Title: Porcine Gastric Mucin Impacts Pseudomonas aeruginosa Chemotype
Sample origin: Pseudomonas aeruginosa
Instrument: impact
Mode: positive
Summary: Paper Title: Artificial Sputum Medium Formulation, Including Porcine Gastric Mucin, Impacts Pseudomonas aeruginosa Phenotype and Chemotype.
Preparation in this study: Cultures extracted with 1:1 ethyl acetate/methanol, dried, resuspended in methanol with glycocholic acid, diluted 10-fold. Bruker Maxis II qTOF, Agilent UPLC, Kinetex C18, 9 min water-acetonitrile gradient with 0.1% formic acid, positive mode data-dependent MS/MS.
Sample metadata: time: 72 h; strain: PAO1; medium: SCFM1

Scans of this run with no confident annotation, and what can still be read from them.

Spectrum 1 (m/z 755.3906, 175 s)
m/z 70.0634:11 184.1088:8 195.0732:5 212.1014:72 [C9H14N3O3+] 229.1537:100 [C11H21N2O3+] 230.1570:10 244.1313:5 [C15H18NO2+] 267.1352:4 288.1518:4 [C7H22N5O7+] 292.1259:10 316.1476:12 [C13H22N3O6+] 389.1094:4 396.2184:5 413.2021:10 423.2188:8 440.2497:54 441.2520:17 472.2388:5 528.2407:6 553.3331:4 624.2899:4 755.3864:16 [C33H55N8O12+ (precursor)]
Assignment: C33H55N8O12+; most likely C33H54N8O12 as [M+H]+. No structure assigned. (p = 0.83)

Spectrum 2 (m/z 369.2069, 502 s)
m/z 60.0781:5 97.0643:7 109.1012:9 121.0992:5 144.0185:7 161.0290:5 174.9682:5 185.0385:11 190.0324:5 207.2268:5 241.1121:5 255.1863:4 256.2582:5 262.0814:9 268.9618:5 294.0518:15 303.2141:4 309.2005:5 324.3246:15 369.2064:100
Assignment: Ion formula probably C18H34NaO4S+. This ion alone may not settle the call.

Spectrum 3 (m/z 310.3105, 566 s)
m/z 69.0696:35 [C5H9+] 81.0671:54 83.0842:100 [C6H11+] 86.0593:20 [C4H8NO+] 93.0683:79 [C7H9+] 97.1005:72 [C7H13+] 100.0725:18 107.0841:58 [C8H11+] 111.0792:48 [C7H11O+] 121.1006:49 [C9H13+] 125.0979:24 128.1057:32 [C7H14NO+] 135.1156:51 [C10H15+] 139.1117:21 [C9H15O+] 142.1558:13 149.1338:29 163.1435:12 168.1723:15 175.0591:28 200.0433:12 268.2977:37 [C18H38N+] 293.2803:10
Assignment: Probably FA 20:1 amide, C20H39NO, as [M+H]+. (p = 0.74)

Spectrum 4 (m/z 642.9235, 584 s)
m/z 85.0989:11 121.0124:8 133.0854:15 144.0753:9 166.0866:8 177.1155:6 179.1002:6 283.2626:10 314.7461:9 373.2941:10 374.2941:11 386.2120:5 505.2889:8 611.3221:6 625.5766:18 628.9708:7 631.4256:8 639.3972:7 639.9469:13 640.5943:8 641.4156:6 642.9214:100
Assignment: Small ions: 166.0866 C9H12NO2+, 144.0753 C5H10N3O2+.

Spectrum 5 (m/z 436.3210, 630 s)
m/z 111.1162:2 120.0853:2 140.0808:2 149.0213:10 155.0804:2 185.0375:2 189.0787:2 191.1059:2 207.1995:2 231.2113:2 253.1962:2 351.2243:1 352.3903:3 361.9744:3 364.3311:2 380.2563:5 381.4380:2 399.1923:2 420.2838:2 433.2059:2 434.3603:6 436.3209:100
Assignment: Precursor loses C4H8 to 380.2563. Small ions: 140.0808 C6H10N3O+, 111.1162 C8H15+.

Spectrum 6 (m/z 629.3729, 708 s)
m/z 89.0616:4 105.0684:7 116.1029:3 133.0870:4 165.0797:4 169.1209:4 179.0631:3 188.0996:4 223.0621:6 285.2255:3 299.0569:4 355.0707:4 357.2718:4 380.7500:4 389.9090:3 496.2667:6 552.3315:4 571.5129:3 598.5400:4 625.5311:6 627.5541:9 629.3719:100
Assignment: Ion formula probably C29H57O14+. This spectrum alone may not be enough to confirm it.
